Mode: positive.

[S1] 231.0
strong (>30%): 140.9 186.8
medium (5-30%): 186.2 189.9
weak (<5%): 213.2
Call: Likely inorganic or metal-containing ion. Estimated probability 0.65. Retention time: 1347 s. CE 35.

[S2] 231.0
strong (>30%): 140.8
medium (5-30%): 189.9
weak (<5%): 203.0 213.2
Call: Likely inorganic or metal-containing ion. Estimated probability 0.65. Retention time: 1417 s. CE 35.

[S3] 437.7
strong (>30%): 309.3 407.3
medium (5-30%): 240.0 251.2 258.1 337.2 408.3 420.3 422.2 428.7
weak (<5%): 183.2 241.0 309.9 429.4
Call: Likely multiply charged ion. This ion alone may not settle the call. Estimated probability 0.90. The spectrum may be mixed. Retention time: 1770 s. CE 35.

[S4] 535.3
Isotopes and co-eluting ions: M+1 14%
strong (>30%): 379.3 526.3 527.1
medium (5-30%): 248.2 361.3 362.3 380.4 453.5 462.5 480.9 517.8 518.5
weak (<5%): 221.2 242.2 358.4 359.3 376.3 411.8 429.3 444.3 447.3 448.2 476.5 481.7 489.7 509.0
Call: Likely multiply charged ion. This ion alone may not settle the call. Estimated probability 0.90. Retention time: 1789 s. CE 35.

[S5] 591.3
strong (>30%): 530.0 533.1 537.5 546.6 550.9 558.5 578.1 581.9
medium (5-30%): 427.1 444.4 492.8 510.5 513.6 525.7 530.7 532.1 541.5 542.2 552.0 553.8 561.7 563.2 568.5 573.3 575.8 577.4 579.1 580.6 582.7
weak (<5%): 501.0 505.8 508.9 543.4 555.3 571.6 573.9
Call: Likely multiply charged ion. This ion alone may not settle the call. Estimated probability 0.90. The spectrum may be mixed. Retention time: 1919 s. CE 35.

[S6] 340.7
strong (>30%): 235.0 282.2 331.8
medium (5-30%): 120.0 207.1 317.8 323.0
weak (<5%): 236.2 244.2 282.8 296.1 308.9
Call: Likely multiply charged ion. This ion alone may not settle the call. Estimated probability 0.90. Retention time: 1943 s. CE 35.

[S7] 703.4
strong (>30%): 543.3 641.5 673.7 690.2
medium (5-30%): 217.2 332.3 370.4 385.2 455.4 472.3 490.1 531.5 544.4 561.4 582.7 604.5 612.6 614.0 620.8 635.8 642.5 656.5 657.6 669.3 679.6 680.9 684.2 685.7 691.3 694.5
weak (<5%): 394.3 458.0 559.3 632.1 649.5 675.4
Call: Likely multiply charged ion. This ion alone may not settle the call. Estimated probability 0.90. The spectrum may be mixed. Retention time: 2106 s. CE 35.

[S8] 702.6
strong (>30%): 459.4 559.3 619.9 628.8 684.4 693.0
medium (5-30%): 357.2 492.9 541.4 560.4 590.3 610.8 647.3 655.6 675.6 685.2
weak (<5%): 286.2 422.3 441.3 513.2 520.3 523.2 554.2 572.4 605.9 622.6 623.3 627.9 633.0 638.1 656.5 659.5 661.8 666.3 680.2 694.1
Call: Likely multiply charged ion. This ion alone may not settle the call. Estimated probability 0.90. The spectrum may be mixed. Retention time: 2176 s. CE 35.

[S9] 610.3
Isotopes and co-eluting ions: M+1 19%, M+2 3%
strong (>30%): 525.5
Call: Likely multiply charged ion. This ion alone may not settle the call. Estimated probability 0.90. Retention time: 2518 s. CE 35.

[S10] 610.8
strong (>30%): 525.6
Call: Likely inorganic or metal-containing ion. Estimated probability 0.65. The spectrum may be mixed. Retention time: 2518 s. CE 35.

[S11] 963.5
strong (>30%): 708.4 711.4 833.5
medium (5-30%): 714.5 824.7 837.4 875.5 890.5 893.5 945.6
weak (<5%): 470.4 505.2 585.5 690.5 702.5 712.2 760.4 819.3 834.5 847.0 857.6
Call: Likely multiply charged ion. This ion alone may not settle the call. Estimated probability 0.90. The spectrum may be mixed. Retention time: 2536 s. CE 35.

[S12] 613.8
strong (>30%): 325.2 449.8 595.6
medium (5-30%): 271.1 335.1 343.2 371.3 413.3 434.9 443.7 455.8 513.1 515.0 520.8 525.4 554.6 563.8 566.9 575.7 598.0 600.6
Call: Likely inorganic or metal-containing ion. Estimated probability 0.65. The spectrum may be mixed. Retention time: 3773 s. CE 35.

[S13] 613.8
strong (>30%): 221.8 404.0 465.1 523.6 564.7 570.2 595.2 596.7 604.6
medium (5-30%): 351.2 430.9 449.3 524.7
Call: Likely inorganic or metal-containing ion. Estimated probability 0.65. Retention time: 3976 s. CE 35.

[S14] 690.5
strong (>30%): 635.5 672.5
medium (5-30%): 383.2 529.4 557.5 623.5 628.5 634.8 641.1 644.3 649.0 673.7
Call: Likely inorganic or metal-containing ion. Estimated probability 0.65. Retention time: 4262 s. CE 35.

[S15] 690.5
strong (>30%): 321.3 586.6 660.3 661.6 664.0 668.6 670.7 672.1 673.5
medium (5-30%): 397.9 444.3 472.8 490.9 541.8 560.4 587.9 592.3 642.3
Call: Likely inorganic or metal-containing ion. Estimated probability 0.65. Retention time: 4298 s. CE 35.

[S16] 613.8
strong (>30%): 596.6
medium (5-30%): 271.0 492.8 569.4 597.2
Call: Likely inorganic or metal-containing ion. Estimated probability 0.65. The spectrum may be mixed. Retention time: 4693 s. CE 35.

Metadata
Listed for the study as a whole: food metagenome, blank sample
Mass spectrometer: LTQ-FT (Thermo Fisher Scientific)
Sample metadata: food: Yogurt; organism: food metagenome
Project: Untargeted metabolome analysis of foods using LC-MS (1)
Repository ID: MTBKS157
